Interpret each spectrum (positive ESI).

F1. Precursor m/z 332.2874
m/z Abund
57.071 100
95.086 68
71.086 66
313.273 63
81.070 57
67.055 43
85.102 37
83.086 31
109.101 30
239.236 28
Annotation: Ion formula probably C19H39O4+. The selected precursor is its M+1 isotope peak. Estimated probability 0.79. Eluted at 8 s.

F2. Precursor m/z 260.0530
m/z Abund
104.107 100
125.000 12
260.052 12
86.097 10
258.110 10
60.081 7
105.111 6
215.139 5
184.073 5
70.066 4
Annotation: By mass alone: 104.107 C5H14NO+, 60.081 C3H10N+. Commonly read as 104.107 (choline), though other structures fit. Tentative formulas, best first: C6H15NO8P+ (55% of fragment height). Eluted at 17 s.

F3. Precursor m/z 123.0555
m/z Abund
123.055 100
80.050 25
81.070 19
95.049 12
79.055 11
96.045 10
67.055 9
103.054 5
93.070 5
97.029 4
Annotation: [M+H]+ of C6H6N2O, probably Nicotinamide, NC(=O)c1cccnc1. Eluted at 12 s.

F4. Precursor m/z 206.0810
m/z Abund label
81.070 100 C6H9+
93.070 99 C7H9+
67.055 96 C5H7+
95.086 89
79.055 78 C6H7+
91.055 71 C7H7+
105.070 67 C8H9+
95.049 52 C6H7O+
69.070 50 C5H9+
55.055 49 C4H7+
Annotation: Ion formula probably C11H12NO3+. Another ion of the same compound would help confirm this. Estimated probability 0.53. Eluted at 10 s.

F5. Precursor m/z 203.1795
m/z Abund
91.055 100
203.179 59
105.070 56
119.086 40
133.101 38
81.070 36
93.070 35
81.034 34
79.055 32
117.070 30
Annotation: By mass alone: 133.101 C10H13+, 119.086 C9H11+, 117.070 C9H9+, 105.070 C8H9+, 93.070 C7H9+, 91.055 C7H7+, 81.070 C6H9+, 79.055 C6H7+. Commonly read as 91.055 (benzyl or tropylium), though other structures fit. Eluted at 7 s.

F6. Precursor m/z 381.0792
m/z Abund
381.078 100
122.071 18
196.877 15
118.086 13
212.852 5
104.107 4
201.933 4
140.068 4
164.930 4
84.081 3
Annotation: By mass alone: 122.071 C6H8N3+, 118.086 C5H12NO2+, 104.107 C5H14NO+, 84.081 C5H10N+. Commonly read as 104.107 (choline), 84.081 (lysine or pipecolate immonium), though other structures fit. Eluted at 16 s.

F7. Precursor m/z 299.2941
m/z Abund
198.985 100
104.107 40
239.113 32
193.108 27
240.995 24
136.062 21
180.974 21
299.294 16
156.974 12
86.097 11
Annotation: By mass alone: 86.097 C5H12N+. Eluted at 14 s.

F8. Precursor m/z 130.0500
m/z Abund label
84.045 100 C4H6NO+ (loss of CH2O2)
86.097 36
130.050 11 precursor
85.048 5
84.081 5
56.050 4 C3H6N+ (loss of C2H2O3)
82.066 4
Annotation: Likely Pyroglutamic acid, O=C1CCC(C(=O)O)N1 or a close isomer (C5H7NO3, [M+H]+). Class: Carboxylic acids and derivatives. Estimated probability 0.77. Eluted at 11 s.
Candidates for C5H7NO3 [M+H]+, with the chance of each: 39% Pyroglutamic acid, O=C1CCC(C(=O)O)N1; 3% 4-hydroxy-2,3-dihydro-1H-pyrrole-2-carboxylic acid, O=C(O)C1CC(O)=CN1; 58% something else

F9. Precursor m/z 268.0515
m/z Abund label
268.051 100 precursor
164.988 62 C5H6KN2S+
180.983 31 C5H6KN2OS+ (loss of C4H9NO)
122.071 17 C6H8N3+
134.032 14
224.061 12
123.075 9
266.074 9
194.014 8
208.029 5
Annotation: [M+K]+ of C9H15N3O2S, probably Ergothioneine, C[N+](C)(C)C(Cc1cnc([S-])[nH]1)C(=O)O. Class: Carboxylic acids and derivatives. Another ion of the same compound would help confirm this. Estimated probability 0.70. Eluted at 16 s.

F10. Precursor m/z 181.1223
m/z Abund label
108.045 100
79.055 80 C6H7+
81.070 74 C6H9+
67.055 67 C5H7+
152.070 66
181.121 56 precursor
95.086 52 C7H11+ (loss of C4H6O2)
154.086 50
93.070 49 C7H9+ (loss of C4H8O2)
107.086 41 C8H11+ (loss of C3H6O2)
Annotation: The ion is C11H17O2+. Estimated probability 1.00. Eluted at 6 s.

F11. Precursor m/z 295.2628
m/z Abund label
69.070 100 C5H9+
81.070 89 C6H9+
95.086 74 C7H11+
67.055 64 C5H7+
55.055 63 C4H7+
83.086 59 C6H11+
97.102 54 C7H13+
245.226 47 C18H29+ (loss of CH6O2)
109.101 45 C8H13+
263.236 40
Annotation: A weak lead: FA 18:1;O methyl ester, C19H36O3, [M+H-H2O]+. Estimated probability 0.66. Eluted at 12 s.

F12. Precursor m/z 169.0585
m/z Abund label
151.048 100 C5H8N2NaO2+ (loss of H2O)
152.032 42 C5H7NNaO3+ (loss of NH3)
147.025 30
124.087 25
152.070 24
119.030 20
169.058 14 precursor
152.021 13
150.055 12
134.060 10
Annotation: [M+Na]+ of C5H10N2O3, probably Glutamine, NC(=O)CCC(N)C(=O)O. Class: Carboxylic acids and derivatives. Estimated probability 0.78. Eluted at 16 s.
Candidates for C5H10N2O3 [M+Na]+, with the chance of each: 78% Glutamine, NC(=O)CCC(N)C(=O)O; 22% something else

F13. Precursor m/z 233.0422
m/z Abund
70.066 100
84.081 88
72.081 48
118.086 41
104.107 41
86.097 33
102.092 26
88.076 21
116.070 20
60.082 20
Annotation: By mass alone: 116.070 C5H10NO2+, 88.076 C4H10NO+, 84.081 C5H10N+, 72.081 C4H10N+, 70.066 C4H8N+. Commonly read as 84.081 (lysine or pipecolate immonium), 70.066 (proline immonium), though other structures fit. Eluted at 18 s.

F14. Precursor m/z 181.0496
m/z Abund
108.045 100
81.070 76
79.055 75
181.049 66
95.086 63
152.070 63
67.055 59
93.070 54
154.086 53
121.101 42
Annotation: Ion formula probably C9H9O4+. This spectrum alone may not be enough to confirm it. Eluted at 6 s.

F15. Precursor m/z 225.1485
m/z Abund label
95.086 100 C7H11+
67.055 82 C5H7+
81.070 73 C6H9+
69.070 73 C5H9+
55.055 59 C4H7+
83.086 49 C6H11+
109.101 42 C8H13+
57.071 42 C4H9+
79.055 39 C6H7+
93.070 38 C7H9+
Annotation: Ion C13H21O3+, likely [M+H]+ of C13H20O3; structure open. Class: Fatty Acyls. Estimated probability 0.86. Eluted at 6 s.
Candidates for C13H20O3 [M+H]+, with the chance of each: 33% methyl 8-(furan-2-yl)octanoate, COC(=O)CCCCCCCc1ccco1; 3% Methyl jasmonate, CCC=CCC1C(=O)CCC1CC(=O)OC; 64% something else

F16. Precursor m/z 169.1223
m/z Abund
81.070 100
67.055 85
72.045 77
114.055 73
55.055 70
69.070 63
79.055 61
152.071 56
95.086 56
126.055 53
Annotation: By mass alone: 95.086 C7H11+, 81.070 C6H9+, 79.055 C6H7+, 69.070 C5H9+, 67.055 C5H7+, 55.055 C4H7+. Eluted at 7 s.

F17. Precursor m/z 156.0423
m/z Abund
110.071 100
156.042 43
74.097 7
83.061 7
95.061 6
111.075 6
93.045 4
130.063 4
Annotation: Not annotated. Eluted at 16 s.

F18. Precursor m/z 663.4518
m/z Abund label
327.077 100
439.203 85 C26H32O4P+
383.140 70 C22H24O4P+
57.071 63 C4H9+
495.264 51
551.330 46 C34H48O4P+
607.391 38 C38H56O4P+ (loss of C4H8)
552.333 21
608.393 21
496.267 18
Annotation: The ion is C42H64O4P+. Class: Organic phosphoric acids and derivatives. A better scan would help confirm this. Estimated probability 0.92. Eluted at 10 s.

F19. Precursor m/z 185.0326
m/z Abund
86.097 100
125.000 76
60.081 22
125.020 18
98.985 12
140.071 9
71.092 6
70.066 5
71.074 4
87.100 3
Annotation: Ion formula probably C5H10KN2O3+. Another ion of the same compound would help confirm this. Eluted at 16 s.

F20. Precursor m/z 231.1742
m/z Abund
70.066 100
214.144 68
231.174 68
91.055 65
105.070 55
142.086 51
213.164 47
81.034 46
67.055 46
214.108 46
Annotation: Precursor loses H2O to 213.164. By mass alone: 105.070 C8H9+, 91.055 C7H7+, 81.034 C5H5O+, 67.055 C5H7+. Commonly read as 91.055 (benzyl or tropylium), though other structures fit. Eluted at 7 s.

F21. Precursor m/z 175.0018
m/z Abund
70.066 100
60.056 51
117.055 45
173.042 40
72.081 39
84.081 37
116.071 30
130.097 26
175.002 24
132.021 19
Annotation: Ion formula probably C5H4KN4O+. Another ion of the same compound would help confirm this. Much of the strong signal is not assigned to this ion. Eluted at 17 s.

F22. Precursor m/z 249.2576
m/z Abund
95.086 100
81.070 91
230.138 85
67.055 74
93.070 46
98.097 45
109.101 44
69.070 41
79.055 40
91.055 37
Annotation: By mass alone: 109.101 C8H13+, 95.086 C7H11+, 93.070 C7H9+, 81.070 C6H9+, 79.055 C6H7+, 69.070 C5H9+, 67.055 C5H7+. Eluted at 10 s.

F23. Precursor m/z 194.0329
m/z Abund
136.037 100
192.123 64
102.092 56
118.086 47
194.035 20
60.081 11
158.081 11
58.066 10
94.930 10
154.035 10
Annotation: Ion formula probably C6H9KN3O2+. Another ion of the same compound would help confirm this. Much of the strong signal is not assigned to this ion. Eluted at 17 s.

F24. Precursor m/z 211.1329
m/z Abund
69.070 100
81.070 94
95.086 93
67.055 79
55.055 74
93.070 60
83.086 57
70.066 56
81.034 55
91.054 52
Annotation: By mass alone: 95.086 C7H11+, 93.070 C7H9+, 91.054 C7H7+, 83.086 C6H11+, 81.070 C6H9+, 81.034 C5H5O+, 69.070 C5H9+, 67.055 C5H7+, 55.055 C4H7+. Commonly read as 91.054 (benzyl or tropylium), though other structures fit. Eluted at 10 s.

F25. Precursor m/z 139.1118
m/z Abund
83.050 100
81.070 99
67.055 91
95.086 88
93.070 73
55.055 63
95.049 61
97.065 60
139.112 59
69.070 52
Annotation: Precursor loses C3H6 to 97.065, C2H6O to 93.070, C4H8 to 83.050. By mass alone: 97.065 C6H9O+, 95.086 C7H11+, 95.049 C6H7O+, 93.070 C7H9+, 83.050 C5H7O+, 81.070 C6H9+, 69.070 C5H9+, 67.055 C5H7+, 55.055 C4H7+. Eluted at 6 s.

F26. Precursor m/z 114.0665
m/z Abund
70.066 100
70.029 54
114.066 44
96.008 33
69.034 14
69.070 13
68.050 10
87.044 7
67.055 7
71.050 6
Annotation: Ion C4H8N3O+, likely [M+H]+ of C4H7N3O; structure open. Eluted at 11 s.

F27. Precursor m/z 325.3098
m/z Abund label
69.070 100 C5H9+
81.070 95 C6H9+
67.055 86 C5H7+
95.086 80 C7H11+
55.055 74 C4H7+
57.071 64 C4H9+
83.086 63 C6H11+
293.210 52
93.070 51 C7H9+
71.086 51 C5H11+
Annotation: The ion is C21H41O2+. Class: Fatty Acyls. Estimated probability 0.95. Eluted at 9 s.

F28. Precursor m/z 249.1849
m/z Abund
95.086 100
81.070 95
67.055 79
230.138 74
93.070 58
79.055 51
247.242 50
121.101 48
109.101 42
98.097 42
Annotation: By mass alone: 121.101 C9H13+, 109.101 C8H13+, 98.097 C6H12N+, 95.086 C7H11+, 93.070 C7H9+, 81.070 C6H9+, 79.055 C6H7+, 67.055 C5H7+. Eluted at 10 s.

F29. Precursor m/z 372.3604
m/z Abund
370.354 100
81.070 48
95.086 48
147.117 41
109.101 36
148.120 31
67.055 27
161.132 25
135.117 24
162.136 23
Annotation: By mass alone: 161.132 C12H17+, 147.117 C11H15+, 135.117 C10H15+, 109.101 C8H13+, 95.086 C7H11+, 81.070 C6H9+, 67.055 C5H7+. Eluted at 10 s.

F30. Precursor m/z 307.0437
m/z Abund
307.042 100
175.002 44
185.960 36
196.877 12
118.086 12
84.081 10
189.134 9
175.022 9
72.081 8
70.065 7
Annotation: Precursor loses C5H8O4 to 175.002. By mass alone: 84.081 C5H10N+, 72.081 C4H10N+, 70.065 C4H8N+. Commonly read as 84.081 (lysine or pipecolate immonium), 70.065 (proline immonium), though other structures fit. Tentative formulas, best first: C8H12N4O7P+ (63% of fragment height). Eluted at 16 s.

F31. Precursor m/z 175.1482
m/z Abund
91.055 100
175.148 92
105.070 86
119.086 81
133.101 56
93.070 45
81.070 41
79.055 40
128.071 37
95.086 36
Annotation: Precursor loses C3H6 to 133.101, C4H8 to 119.086. By mass alone: 133.101 C10H13+, 119.086 C9H11+, 105.070 C8H9+, 95.086 C7H11+, 93.070 C7H9+, 91.055 C7H7+, 81.070 C6H9+, 79.055 C6H7+. Commonly read as 91.055 (benzyl or tropylium), though other structures fit. Eluted at 6 s.

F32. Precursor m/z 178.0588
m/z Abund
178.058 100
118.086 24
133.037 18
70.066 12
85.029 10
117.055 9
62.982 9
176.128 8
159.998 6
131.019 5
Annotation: Ion formula probably C6H9N3NaO2+. Eluted at 18 s.

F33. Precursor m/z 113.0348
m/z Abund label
113.035 100 precursor
70.029 48 C3H4NO+ (loss of HNCO)
96.008 29 C4H2NO2+ (loss of NH3)
69.070 10
68.050 10
69.034 10
67.055 8
70.066 7
71.050 5
95.024 5 C4H3N2O+ (loss of H2O)
Annotation: [M+H]+ of C4H4N2O2, probably Uracil, O=c1cc[nH]c(=O)[nH]1. Class: Diazines. Estimated probability 0.71. Eluted at 11 s.
Candidates for C4H4N2O2 [M+H]+, with the chance of each: 71% Uracil, O=c1cc[nH]c(=O)[nH]1; 29% something else

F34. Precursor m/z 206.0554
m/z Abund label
146.982 100 C2H5NaO4P+ (loss of C3H9N)
206.055 46 precursor
85.029 37
86.097 31 C5H12N+
70.066 11 C4H8N+
204.123 11
113.116 11
204.155 11
130.142 9
60.081 8 C3H10N+
Annotation: Tentatively Phosphocholine, C[N+](C)(C)CCOP(=O)([O-])O (C5H14NO4P, [M+Na]+). Estimated probability 0.65. Eluted at 17 s.
Candidates for C5H14NO4P [M+Na]+, with the chance of each: 65% Phosphocholine, C[N+](C)(C)CCOP(=O)([O-])O; 35% something else

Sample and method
Organism: Mus musculus
Acquired on: Q Exactive Plus
Study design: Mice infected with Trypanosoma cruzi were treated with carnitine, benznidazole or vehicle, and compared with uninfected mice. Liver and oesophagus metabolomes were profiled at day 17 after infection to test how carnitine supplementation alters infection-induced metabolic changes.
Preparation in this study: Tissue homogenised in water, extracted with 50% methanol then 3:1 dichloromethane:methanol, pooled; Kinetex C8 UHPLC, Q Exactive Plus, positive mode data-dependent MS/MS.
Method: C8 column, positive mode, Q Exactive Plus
Health: acute Chagas disease
Time: 17 days after infection
Strain: C3H/HeJ
Treatment: infected, carnitine
Material: liver
Project: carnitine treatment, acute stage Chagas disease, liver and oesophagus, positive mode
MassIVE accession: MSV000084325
